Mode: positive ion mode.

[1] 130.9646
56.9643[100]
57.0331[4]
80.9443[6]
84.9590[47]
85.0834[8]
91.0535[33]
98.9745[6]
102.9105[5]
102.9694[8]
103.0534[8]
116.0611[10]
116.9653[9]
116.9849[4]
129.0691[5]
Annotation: Probably not a sample metabolite as such: calcium adduct ion, CaC2H3O4+. A better scan would help confirm this. Retention time: 4.2 min.

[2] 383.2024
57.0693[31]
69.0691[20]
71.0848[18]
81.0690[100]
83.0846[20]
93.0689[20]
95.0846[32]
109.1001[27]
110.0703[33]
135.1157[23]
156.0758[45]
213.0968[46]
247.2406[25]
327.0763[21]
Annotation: Candidate ion formulas, none certain: C16H27N6O5+, score 0.16. Fragments with one fitting formula: 156.0758 C6H10N3O2+, 135.1157 C10H15+, 110.0703 C5H8N3+, 109.1001 C8H13+, 95.0846 C7H11+, 93.0689 C7H9+, 83.0846 C6H11+, 81.0690 C6H9+, 71.0848 C5H11+, 69.0691 C5H9+, 57.0693 C4H9+. Often a marker: 110.0703 (histidine immonium); isomers are possible. Retention time: 4.1 min.

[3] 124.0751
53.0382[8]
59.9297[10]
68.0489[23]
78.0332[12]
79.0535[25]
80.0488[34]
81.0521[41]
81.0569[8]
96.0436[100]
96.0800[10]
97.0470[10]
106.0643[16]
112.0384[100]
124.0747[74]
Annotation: C7H10NO+; most likely C7H9NO as [M+H]+. No structure assigned. Retention time: 4.2 min.
Peaks: m/z 124.0747 precursor | m/z 106.0643 C7H8N+ | m/z 96.0800 C6H10N+ | m/z 96.0436 C5H6NO+ | m/z 80.0488 C5H6N+ | m/z 79.0535 C6H7+ | m/z 78.0332 C5H4N+ | m/z 68.0489 C4H6N+ | m/z 53.0382 C4H5+

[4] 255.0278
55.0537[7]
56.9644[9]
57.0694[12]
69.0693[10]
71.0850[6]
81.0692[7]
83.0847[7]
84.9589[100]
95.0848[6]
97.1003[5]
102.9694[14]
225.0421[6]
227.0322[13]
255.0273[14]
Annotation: Probably not a sample metabolite as such: calcium adduct ion, CaC8H11N2O5+. Retention time: 4.2 min.

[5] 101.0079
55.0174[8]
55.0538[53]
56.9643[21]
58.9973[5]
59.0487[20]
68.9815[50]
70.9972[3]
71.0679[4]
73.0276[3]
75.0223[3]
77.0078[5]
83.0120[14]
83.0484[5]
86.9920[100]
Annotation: Probably not a sample metabolite as such: magnesium adduct ion, MgC2H5O3+. A better scan would help confirm this. Retention time: 4.2 min.

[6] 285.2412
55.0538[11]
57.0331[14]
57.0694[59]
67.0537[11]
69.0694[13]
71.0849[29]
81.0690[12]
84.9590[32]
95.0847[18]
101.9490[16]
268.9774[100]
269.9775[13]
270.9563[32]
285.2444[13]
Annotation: Fragments with one fitting formula: 95.0847 C7H11+, 81.0690 C6H9+, 71.0849 C5H11+, 69.0694 C5H9+, 67.0537 C5H7+, 57.0694 C4H9+, 57.0331 C3H5O+, 55.0538 C4H7+. Retention time: 4.1 min.

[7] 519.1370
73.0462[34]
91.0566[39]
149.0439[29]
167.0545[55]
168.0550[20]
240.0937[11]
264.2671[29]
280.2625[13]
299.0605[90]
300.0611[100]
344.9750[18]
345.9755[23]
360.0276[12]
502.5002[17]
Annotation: No annotation. Retention time: 4.2 min.

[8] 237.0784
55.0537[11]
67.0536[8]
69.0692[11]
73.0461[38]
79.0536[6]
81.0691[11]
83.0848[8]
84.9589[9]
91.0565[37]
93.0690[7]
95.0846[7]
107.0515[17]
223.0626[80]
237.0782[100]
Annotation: Likely siloxane background ion. Retention time: 4.2 min.

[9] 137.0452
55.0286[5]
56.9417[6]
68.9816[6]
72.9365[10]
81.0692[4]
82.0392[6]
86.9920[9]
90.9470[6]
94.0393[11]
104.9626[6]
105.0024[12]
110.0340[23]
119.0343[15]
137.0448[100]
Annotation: Composition C5H5N4O+; not identified further. A better scan would help confirm this. Retention time: 4.2 min.

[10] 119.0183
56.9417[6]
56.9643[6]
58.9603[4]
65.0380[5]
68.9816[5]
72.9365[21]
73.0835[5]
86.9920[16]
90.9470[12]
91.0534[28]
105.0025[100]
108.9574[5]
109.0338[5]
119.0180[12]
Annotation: Probably not a sample metabolite as such: magnesium adduct ion, MgC2H7O4+. Retention time: 4.3 min.

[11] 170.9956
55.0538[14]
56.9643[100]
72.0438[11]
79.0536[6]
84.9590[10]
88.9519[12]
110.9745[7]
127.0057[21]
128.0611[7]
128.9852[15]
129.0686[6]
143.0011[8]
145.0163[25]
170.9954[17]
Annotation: Probably not a sample metabolite as such: calcium adduct ion, CaC5H7O4+. Retention time: 4.3 min.

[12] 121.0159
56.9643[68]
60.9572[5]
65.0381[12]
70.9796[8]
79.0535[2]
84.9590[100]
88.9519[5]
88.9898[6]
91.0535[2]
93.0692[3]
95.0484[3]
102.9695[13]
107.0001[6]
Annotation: Probably not a sample metabolite as such: calcium adduct ion, CaC2H9O3+. Retention time: 4.3 min.

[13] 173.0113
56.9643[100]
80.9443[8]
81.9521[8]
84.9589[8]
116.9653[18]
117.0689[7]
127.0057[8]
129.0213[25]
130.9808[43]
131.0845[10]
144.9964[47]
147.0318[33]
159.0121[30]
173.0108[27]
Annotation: Probably not a sample metabolite as such: magnesium adduct ion, MgC5H9O3S+. Retention time: 4.3 min.

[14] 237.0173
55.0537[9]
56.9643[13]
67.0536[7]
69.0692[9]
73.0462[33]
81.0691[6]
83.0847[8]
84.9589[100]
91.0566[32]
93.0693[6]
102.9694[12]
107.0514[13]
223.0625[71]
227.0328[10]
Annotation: Fragments with one fitting formula: 69.0692 C5H9+, 67.0536 C5H7+, 55.0537 C4H7+. Retention time: 4.2 min.

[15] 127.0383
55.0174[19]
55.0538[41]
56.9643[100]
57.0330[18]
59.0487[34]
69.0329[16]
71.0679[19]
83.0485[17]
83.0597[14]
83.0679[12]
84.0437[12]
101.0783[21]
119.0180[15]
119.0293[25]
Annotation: Neutral losses: CO2 to 83.0485. Fragments with one fitting formula: 83.0485 C5H7O+, 69.0329 C4H5O+, 57.0330 C3H5O+, 55.0538 C4H7+, 55.0174 C3H3O+. Retention time: 4.3 min.

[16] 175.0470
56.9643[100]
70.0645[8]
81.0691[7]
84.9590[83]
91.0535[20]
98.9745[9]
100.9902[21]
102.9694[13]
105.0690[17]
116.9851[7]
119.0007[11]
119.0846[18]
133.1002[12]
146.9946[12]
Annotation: Composition C7H8N2NaO2+; not identified further. This ion alone may not settle the call. Much of the strong signal is not assigned to this ion. Retention time: 4.1 min.

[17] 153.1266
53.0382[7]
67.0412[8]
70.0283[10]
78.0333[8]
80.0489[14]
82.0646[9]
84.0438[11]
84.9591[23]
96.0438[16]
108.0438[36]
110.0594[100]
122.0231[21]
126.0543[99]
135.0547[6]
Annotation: Best ion formula, uncertain: C10H17O+. A better scan would help confirm this. Retention time: 4.1 min.

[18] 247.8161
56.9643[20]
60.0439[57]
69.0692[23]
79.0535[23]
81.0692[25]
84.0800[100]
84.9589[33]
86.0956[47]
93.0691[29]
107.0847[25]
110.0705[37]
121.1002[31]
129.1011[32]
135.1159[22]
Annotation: Unknown. Retention time: 4.2 min.

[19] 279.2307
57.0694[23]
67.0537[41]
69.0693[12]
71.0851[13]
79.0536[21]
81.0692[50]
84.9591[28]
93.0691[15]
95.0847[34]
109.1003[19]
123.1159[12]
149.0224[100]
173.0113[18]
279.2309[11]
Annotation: Composition C18H31O2+; not identified further. Retention time: 4.3 min.
Peaks: m/z 279.2309 precursor | m/z 123.1159 C9H15+ | m/z 109.1003 C8H13+ | m/z 95.0847 C7H11+ | m/z 93.0691 C7H9+ | m/z 81.0692 C6H9+ | m/z 79.0536 C6H7+ | m/z 71.0851 C5H11+ | m/z 69.0693 C5H9+ | m/z 67.0537 C5H7+ | m/z 57.0694 C4H9+

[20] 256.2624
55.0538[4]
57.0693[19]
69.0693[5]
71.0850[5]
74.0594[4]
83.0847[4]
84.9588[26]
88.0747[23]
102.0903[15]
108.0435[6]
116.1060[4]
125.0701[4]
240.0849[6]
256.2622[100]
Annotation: Composition C16H34NO+; not identified further. Class: Fatty Acyls. Retention time: 4.2 min.
Peaks: m/z 256.2622 precursor | m/z 116.1060 C6H14NO+ | m/z 102.0903 C5H12NO+ | m/z 88.0747 C4H10NO+ | m/z 83.0847 C6H11+ | m/z 74.0594 C3H8NO+ | m/z 71.0850 C5H11+ | m/z 69.0693 C5H9+ | m/z 57.0693 C4H9+ | m/z 55.0538 C4H7+

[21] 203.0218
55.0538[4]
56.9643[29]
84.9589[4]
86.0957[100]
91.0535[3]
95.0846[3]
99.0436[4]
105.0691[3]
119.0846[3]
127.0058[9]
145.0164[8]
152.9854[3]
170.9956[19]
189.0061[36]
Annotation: Neutral losses: CH4O to 170.9956, C6H10O4 to 56.9643. Retention time: 4.3 min.

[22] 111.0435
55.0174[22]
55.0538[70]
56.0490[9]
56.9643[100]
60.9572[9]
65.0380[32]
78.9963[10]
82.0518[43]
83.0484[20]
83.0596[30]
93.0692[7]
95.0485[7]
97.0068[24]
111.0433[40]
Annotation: C6H7O2+; most likely C6H6O2 as [M+H]+. No structure assigned. Retention time: 4.2 min.

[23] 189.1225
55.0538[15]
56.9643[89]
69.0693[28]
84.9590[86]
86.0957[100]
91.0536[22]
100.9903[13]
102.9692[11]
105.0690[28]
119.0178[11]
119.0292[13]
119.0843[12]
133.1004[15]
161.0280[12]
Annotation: C8H17N2O3+; most likely C8H16N2O3 as [M+H]+. No structure assigned. Much of the strong signal is not assigned to this ion. Retention time: 4.2 min.

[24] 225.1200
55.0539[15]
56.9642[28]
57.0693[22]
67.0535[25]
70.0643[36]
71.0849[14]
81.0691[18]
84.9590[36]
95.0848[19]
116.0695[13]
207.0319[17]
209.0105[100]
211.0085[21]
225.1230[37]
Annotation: Best ion formula, uncertain: C9H18N2NaO3+. This ion alone may not settle the call. Retention time: 4.2 min.
Peaks: m/z 116.0695 C5H10NO2+ | m/z 95.0848 C7H11+ | m/z 81.0691 C6H9+ | m/z 71.0849 C5H11+ | m/z 70.0643 C4H8N+ | m/z 67.0535 C5H7+ | m/z 57.0693 C4H9+ | m/z 55.0539 C4H7+

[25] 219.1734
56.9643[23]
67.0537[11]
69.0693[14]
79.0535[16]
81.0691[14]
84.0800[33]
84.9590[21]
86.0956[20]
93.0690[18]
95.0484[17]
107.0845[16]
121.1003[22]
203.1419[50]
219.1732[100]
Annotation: Fragments with one fitting formula: 121.1003 C9H13+, 107.0845 C8H11+, 95.0484 C6H7O+, 93.0690 C7H9+, 81.0691 C6H9+, 79.0535 C6H7+, 69.0693 C5H9+, 67.0537 C5H7+. Retention time: 4.1 min.

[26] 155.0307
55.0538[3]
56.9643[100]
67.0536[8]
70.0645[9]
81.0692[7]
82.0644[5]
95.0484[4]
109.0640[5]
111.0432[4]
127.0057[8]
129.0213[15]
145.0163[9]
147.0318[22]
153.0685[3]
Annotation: Not annotated. Retention time: 4.3 min.

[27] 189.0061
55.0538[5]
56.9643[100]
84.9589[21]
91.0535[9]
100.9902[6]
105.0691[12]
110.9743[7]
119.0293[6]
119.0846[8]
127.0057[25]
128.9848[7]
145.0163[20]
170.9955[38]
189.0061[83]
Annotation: Neutral losses: H2O to 170.9955, CO2 to 145.0163, C5H8O4 to 56.9643. Retention time: 4.2 min.

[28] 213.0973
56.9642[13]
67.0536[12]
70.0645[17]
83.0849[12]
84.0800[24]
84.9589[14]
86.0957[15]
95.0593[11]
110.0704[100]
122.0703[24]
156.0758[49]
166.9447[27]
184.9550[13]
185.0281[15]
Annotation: Likely Gly-his, NCC(=O)NC(Cc1cnc[nH]1)C(=O)O or a close isomer (C8H12N4O3, [M+H]+). Retention time: 4.1 min.
Ranked candidates for C8H12N4O3 [M+H]+: Gly-his, NCC(=O)NC(Cc1cnc[nH]1)C(=O)O 73% | something else 27%
Peaks: m/z 156.0758 C6H10N3O2+ | m/z 122.0703 C6H8N3+ | m/z 110.0704 C5H8N3+ | m/z 95.0593 C5H7N2+ | m/z 86.0957 C5H12N+ | m/z 84.0800 C5H10N+ | m/z 83.0849 C6H11+ | m/z 70.0645 C4H8N+ | m/z 67.0536 C5H7+

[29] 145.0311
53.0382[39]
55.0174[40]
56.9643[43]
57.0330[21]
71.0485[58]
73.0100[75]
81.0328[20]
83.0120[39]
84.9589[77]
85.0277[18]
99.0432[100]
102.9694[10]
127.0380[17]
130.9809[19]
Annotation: Best ion formula, uncertain: C6H9O2S+. This ion alone may not settle the call. Retention time: 4.2 min.
Peaks: m/z 99.0432 C5H7O2+ | m/z 85.0277 C4H5O2+ | m/z 83.0120 C4H3O2+ | m/z 81.0328 C5H5O+ | m/z 73.0100 C3H5S+ | m/z 71.0485 C4H7O+ | m/z 57.0330 C3H5O+ | m/z 55.0174 C3H3O+ | m/z 53.0382 C4H5+

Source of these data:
Organism: Homo sapiens
Acquired on: Orbitrap Fusion Lumos
Study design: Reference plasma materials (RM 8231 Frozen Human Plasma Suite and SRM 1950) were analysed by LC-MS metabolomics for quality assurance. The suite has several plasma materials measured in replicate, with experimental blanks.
Group: suite 3 material A
Method: C18 HSS T3, positive mode
Extract: cold ethanol protein precipitation
Material: plasma (NIST RM 8231 suite)
Title: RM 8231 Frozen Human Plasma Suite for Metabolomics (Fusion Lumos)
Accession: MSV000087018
